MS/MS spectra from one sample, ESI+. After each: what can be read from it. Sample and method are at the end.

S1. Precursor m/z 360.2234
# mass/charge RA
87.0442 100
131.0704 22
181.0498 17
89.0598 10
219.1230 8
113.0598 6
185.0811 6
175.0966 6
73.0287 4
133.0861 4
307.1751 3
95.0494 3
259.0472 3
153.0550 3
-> Best ion formula, uncertain: C14H34NO9+. Estimated probability 0.58. Elutes at 101 s.

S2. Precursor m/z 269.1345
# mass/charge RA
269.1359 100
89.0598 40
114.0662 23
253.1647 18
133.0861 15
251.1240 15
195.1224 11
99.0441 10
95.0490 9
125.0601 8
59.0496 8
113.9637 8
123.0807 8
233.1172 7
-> Precursor loses H2O to 251.1240. Best ion formula, uncertain: C12H22NaO5+. This ion alone may not settle the call. Estimated probability 0.65. Elutes at 95 s.

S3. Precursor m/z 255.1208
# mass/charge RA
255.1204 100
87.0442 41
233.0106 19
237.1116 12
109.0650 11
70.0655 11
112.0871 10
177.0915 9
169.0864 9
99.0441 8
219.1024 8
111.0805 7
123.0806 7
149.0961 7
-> Small ions: 149.0961 C10H13O+, 112.0871 C5H10N3+, 111.0805 C7H11O+, 99.0441 C5H7O2+, 87.0442 C4H7O2+, 70.0655 C4H8N+. Commonly read as 70.0655 (proline immonium), though other structures fit. Elutes at 101 s.

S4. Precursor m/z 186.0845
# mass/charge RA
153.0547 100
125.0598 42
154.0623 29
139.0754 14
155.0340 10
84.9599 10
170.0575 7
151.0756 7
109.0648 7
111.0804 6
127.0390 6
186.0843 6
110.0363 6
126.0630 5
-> C9H13O4+; most likely C9H12O4 as [M+H]+. No structure assigned. The selected precursor is its M+1 isotope peak. Estimated probability 0.93. Elutes at 101 s.

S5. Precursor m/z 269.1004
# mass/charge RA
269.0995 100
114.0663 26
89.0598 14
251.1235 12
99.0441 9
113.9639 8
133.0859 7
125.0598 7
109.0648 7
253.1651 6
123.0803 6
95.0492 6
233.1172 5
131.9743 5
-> Best ion formula, uncertain: C11H18NaO6+. This ion alone may not settle the call. Estimated probability 0.79. Elutes at 94 s.

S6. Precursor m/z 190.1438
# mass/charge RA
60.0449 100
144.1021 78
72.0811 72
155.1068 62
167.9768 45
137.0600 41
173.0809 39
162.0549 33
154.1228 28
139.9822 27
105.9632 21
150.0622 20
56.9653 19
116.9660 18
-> Precursor loses H2O + NH3 to 155.1068, 2 H2O to 154.1228, C2H6O to 144.1021. C9H20NO3+; most likely C9H19NO3 as [M+H]+. No structure assigned. Estimated probability 0.88. Elutes at 91 s.

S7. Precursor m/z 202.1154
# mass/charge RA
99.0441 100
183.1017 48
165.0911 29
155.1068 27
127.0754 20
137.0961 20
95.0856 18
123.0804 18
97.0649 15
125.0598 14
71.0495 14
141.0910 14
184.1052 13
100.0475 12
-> C10H17O4+; most likely C10H16O4 as [M+H]+. No structure assigned. The selected precursor is its M+1 isotope peak. Estimated probability 0.85. Elutes at 91 s.

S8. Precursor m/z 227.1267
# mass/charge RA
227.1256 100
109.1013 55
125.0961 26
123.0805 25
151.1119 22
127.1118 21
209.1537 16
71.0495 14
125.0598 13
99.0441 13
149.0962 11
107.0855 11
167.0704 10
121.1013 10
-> Small ions: 151.1119 C10H15O+, 149.0962 C10H13O+, 127.1118 C8H15O+, 125.0598 C7H9O2+, 109.1013 C8H13+, 107.0855 C8H11+, 99.0441 C5H7O2+, 71.0495 C4H7O+. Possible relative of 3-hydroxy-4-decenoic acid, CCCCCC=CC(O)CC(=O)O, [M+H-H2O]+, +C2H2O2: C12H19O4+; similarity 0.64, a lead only. Elutes at 98 s.

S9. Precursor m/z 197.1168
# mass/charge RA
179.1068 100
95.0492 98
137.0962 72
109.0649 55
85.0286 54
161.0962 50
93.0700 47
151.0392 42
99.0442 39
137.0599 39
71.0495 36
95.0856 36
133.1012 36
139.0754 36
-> Precursor loses H2O to 179.1068, 2 H2O to 161.0962, C2H4O2 to 137.0962, CH2O2 + H2O to 133.1012. Small ions: 137.0962 C9H13O+, 109.0649 C7H9O+, 99.0442 C5H7O2+, 95.0856 C7H11+, 95.0492 C6H7O+, 93.0700 C7H9+, 85.0286 C4H5O2+, 71.0495 C4H7O+. Elutes at 93 s.

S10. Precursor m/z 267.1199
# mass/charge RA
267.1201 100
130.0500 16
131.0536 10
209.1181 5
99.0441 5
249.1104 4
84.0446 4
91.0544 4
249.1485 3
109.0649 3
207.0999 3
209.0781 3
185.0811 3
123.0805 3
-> Precursor loses H2O to 249.1104, C2H4O2 to 207.0999. Small ions: 130.0500 C5H8NO3+, 109.0649 C7H9O+, 99.0441 C5H7O2+, 91.0544 C7H7+, 84.0446 C4H6NO+. Commonly read as 91.0544 (benzyl or tropylium), 84.0446 (glutamate or glutamine fragment), though other structures fit. Elutes at 97 s.

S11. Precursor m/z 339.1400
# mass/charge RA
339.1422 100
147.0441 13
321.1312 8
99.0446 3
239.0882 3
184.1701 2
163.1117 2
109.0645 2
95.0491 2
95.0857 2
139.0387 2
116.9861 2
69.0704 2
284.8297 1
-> Small ions: 99.0446 C5H7O2+, 95.0857 C7H11+, 95.0491 C6H7O+, 69.0704 C5H9+. Ranked ion formulas (unconfirmed): C13H27N2O4S2+ 0.09. Elutes at 92 s.

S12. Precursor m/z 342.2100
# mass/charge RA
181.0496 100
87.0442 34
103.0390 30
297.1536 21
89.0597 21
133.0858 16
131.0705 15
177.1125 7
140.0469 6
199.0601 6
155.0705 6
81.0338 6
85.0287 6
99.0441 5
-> Small ions: 155.0705 C8H11O3+, 131.0705 C6H11O3+, 103.0390 C4H7O3+, 99.0441 C5H7O2+, 89.0597 C4H9O2+, 87.0442 C4H7O2+, 85.0287 C4H5O2+, 81.0338 C5H5O+. Commonly read as 89.0597 (polyethylene glycol unit), though other structures fit. Elutes at 98 s.

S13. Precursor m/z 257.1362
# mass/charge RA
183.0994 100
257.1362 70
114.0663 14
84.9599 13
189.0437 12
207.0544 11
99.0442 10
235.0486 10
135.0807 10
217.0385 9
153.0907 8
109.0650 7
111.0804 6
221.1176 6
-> Small ions: 114.0663 C4H8N3O+. Ranked ion formulas (unconfirmed): C9H17N6O3+ 0.33. Elutes at 95 s.

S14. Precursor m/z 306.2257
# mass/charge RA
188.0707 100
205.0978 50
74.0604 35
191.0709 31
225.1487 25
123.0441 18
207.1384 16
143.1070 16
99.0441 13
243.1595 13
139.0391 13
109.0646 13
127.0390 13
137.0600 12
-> Small ions: 99.0441 C5H7O2+, 74.0604 C3H8NO+. Elutes at 101 s.

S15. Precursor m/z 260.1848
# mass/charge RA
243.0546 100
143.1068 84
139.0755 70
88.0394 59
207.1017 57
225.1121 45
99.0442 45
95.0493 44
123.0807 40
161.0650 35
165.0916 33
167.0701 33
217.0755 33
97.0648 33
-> Ion formula C13H26NO4+; adduct and structure open. A better scan would help confirm this. Estimated probability 0.94. Elutes at 93 s.

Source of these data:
Organism or sample type: Homo sapiens
Instrument: Q Exactive
Preparation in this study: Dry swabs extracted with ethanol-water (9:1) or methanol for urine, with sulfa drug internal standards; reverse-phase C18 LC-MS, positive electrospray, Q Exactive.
Sample metadata: extract: ethanol-water (9:1); material: vagina; method: C18 positive ESI, Q Exactive; clinical group: healthy
Study: Amerindians UrbanizationGradient
